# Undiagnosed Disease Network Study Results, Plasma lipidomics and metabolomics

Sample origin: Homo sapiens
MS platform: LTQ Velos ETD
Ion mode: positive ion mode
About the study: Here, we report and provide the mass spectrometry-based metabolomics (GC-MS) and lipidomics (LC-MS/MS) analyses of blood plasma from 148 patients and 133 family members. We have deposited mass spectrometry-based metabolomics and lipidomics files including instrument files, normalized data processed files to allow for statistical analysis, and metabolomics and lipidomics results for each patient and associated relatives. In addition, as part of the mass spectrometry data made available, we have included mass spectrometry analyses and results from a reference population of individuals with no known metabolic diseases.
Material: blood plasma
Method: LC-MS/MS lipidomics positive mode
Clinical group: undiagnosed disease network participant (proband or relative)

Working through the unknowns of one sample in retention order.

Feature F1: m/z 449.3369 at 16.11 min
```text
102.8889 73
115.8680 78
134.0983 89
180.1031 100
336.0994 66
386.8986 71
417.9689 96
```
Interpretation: Tentative composition C26H45N2O4+. This scan alone may not settle the call.

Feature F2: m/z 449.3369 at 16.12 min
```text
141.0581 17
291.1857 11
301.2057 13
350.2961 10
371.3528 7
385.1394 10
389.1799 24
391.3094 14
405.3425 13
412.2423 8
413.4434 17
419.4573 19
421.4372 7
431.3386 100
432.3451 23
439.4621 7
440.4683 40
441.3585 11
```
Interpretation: Tentative composition C26H45N2O4+. This scan alone may not settle the call. Some main peaks are unassigned, so the spectrum may be mixed.

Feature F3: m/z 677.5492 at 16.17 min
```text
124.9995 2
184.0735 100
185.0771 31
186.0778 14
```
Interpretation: Tentative composition C37H76N2O6P+. What was isolated is the M+2 isotope of that ion.

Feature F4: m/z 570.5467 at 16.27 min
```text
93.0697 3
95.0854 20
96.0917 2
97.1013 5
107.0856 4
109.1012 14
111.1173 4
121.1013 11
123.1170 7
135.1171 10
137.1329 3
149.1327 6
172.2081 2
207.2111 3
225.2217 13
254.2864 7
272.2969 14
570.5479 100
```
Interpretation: Low-mass fragments fit 149.1327 C11H17+, 137.1329 C10H17+, 135.1171 C10H15+, 123.1170 C9H15+, 121.1013 C9H13+, 111.1173 C8H15+, 109.1012 C8H13+, 107.0856 C8H11+, 97.1013 C7H13+, 95.0854 C7H11+, 93.0697 C7H9+.

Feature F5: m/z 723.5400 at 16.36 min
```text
146.9820 13 C2H5NaO4P+
500.4832 3
518.4937 3
540.4756 100 C34H63NNaO2+
664.4681 34 C36H68NNaO6P+
723.5431 2 C39H77N2NaO6P+ (precursor)
```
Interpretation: Tentatively the lipid SM 34:2;O2 (C39H77N2O6P, [M+Na]+).

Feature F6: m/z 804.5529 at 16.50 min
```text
184.0003 100 C3H7NO6P+
550.4070 3
620.4872 5
621.5038 2
681.4485 7 C38H66O8P+
682.5204 2
743.4644 5
744.4739 39 C43H69O8P+•
745.4813 15 C43H70O8P+
785.6325 3
```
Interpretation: Tentatively the lipid PC 38:7 (C46H78NO8P, [M+H]+). This scan alone may not settle the call.

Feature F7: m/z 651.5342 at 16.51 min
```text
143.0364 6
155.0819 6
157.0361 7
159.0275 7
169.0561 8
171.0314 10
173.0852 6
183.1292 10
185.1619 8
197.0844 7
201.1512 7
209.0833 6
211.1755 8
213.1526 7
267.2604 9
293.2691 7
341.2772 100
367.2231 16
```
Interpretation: Tentative composition C43H71O4+. This scan alone may not settle the call. Some main peaks are unassigned, so the spectrum may be mixed.

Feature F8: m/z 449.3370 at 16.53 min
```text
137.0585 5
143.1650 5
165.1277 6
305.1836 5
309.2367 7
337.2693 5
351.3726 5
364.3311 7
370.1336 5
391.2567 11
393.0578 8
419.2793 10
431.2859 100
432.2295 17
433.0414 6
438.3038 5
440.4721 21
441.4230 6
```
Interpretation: Tentative composition C26H45N2O4+. This scan alone may not settle the call. Some main peaks are unassigned, so the spectrum may be mixed.

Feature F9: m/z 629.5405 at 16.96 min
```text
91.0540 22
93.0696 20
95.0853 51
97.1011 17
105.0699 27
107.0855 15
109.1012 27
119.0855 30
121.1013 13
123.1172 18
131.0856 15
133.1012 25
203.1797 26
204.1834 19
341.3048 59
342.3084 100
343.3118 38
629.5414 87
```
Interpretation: Tentative composition C41H71O4+. Class: Glycerolipids. What was isolated is the M+2 isotope of that ion.

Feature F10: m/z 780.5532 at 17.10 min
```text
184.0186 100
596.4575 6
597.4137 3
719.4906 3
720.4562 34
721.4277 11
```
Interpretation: Tentative composition C44H79NO8P+. Some main peaks are unassigned, so the spectrum may be mixed.

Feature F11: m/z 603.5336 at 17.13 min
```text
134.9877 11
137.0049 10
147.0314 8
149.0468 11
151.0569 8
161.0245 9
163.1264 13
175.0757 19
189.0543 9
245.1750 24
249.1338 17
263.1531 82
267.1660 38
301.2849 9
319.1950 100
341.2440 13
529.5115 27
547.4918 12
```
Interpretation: The ion is C39H71O4+. This scan alone may not settle the call. Some main peaks are unassigned, so the spectrum may be mixed.

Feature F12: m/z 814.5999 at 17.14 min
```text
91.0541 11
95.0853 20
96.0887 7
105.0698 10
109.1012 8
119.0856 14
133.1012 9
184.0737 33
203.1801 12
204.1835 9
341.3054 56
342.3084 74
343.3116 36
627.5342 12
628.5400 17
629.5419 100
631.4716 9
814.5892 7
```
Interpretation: Low-mass fragments fit 133.1012 C10H13+, 119.0856 C9H11+, 109.1012 C8H13+, 105.0698 C8H9+, 95.0853 C7H11+, 91.0541 C7H7+.

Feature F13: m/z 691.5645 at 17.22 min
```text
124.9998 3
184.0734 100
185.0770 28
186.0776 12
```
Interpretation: Reads as inorganic or metal-containing ion. This scan alone may not settle the call.

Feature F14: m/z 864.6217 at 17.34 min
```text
679.5855 19 C42H79O6+
763.4232 4
778.7311 4
779.5517 36 C45H79O8S+
804.5171 4
805.3669 3
806.5435 100 C42H80NO11S+
846.6948 3
```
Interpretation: Tentative composition C46H90NO11S+. This scan alone may not settle the call.

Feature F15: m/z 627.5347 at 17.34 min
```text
91.0540 26 C7H7+
93.0696 16 C7H9+
95.0853 40 C7H11+
97.1010 12 C7H13+
105.0698 24 C8H9+
107.0855 9 C8H11+
109.1011 21 C8H13+
117.0698 10 C9H9+
119.0856 31 C9H11+
121.1013 12 C9H13+
123.1169 11 C9H15+
131.0856 11 C10H11+
133.1013 25 C10H13+
147.1168 12 C11H15+
203.1796 23 C15H23+
341.3050 100 C21H41O3+
395.3147 12 C24H43O4+
627.5345 31 C41H71O4+ (precursor)
```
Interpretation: Tentative composition C41H71O4+.

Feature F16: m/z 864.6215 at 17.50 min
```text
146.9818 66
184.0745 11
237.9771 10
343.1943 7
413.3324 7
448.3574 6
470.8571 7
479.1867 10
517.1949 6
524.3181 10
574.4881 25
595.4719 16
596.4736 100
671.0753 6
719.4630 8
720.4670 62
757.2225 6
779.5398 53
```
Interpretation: Tentative composition C46H90NO11S+. This scan alone may not settle the call.

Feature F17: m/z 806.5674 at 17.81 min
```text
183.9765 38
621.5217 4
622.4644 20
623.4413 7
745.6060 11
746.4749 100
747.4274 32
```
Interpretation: Tentative composition C46H81NO8P+. This scan alone may not settle the call. Some main peaks are unassigned, so the spectrum may be mixed.

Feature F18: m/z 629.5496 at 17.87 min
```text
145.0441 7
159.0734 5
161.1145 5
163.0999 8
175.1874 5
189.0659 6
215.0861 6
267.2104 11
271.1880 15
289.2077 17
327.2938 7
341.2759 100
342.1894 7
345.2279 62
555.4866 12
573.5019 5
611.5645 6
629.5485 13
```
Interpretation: Tentative composition C41H73O4+. This scan alone may not settle the call. Some main peaks are unassigned, so the spectrum may be mixed.

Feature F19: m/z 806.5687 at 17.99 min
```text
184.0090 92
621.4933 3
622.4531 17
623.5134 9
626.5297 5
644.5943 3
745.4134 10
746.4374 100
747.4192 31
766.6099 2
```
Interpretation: Tentative composition C46H81NO8P+. Some main peaks are unassigned, so the spectrum may be mixed.

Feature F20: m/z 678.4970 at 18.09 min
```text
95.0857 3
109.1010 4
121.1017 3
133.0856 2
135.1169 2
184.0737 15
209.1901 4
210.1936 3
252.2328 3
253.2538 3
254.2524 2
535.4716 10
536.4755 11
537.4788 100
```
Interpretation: Tentative composition C36H71NO8P+. What was isolated is the M+2 isotope of that ion.

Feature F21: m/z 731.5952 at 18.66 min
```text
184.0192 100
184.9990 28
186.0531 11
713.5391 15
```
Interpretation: Tentative composition C41H82N2O6P+. What was isolated is the M+2 isotope of that ion.

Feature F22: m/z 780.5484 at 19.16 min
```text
146.9819 100 C2H5NaO4P+
184.0727 3
441.2343 2
465.2372 7 C23H39NaO6P+
478.3298 3
502.3284 2
575.5042 55 C37H67O4+
597.4854 99
721.4780 32 C39H71NaO8P+
780.5528 11 C42H80NNaO8P+ (precursor)
```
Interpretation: Ion C42H80NNaO8P+, likely [M+Na]+ of C42H80NO8P; structure open. Class: Glycerophospholipids.

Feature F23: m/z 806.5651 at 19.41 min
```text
146.9819 52 C2H5NaO4P+
184.0735 19
465.2371 3
601.5196 29 C39H69O4+
623.5014 100
747.4936 62 C41H73NaO8P+
806.5673 38 C44H82NNaO8P+ (precursor)
```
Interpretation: Probably PC 36:3, C44H82NO8P, as [M+Na]+.

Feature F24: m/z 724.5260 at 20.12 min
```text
266.2703 4
361.3096 43 C24H41O2+
364.2412 100
364.9250 4
484.2189 2
583.4487 4
706.4894 17
```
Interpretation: Tentative composition C41H75NO7P+.

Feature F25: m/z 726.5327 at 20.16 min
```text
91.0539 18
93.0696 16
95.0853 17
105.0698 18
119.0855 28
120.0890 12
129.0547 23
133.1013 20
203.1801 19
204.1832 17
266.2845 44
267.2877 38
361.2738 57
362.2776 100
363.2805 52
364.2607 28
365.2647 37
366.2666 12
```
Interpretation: Tentative composition C41H75NO7P+. What was isolated is the M+2 isotope of that ion.
